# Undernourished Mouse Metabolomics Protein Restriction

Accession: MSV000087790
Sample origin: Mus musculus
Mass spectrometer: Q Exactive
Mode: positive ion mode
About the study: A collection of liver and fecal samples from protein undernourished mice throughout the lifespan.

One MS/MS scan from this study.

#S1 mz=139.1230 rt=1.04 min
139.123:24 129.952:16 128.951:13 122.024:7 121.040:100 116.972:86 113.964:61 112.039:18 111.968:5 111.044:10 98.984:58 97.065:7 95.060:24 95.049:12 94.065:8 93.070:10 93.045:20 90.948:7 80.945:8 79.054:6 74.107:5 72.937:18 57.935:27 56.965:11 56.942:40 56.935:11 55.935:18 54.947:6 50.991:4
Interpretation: Fragments with one fitting formula: 95.060 C5H7N2+, 94.065 C6H8N+, 93.070 C7H9+, 79.054 C6H7+.
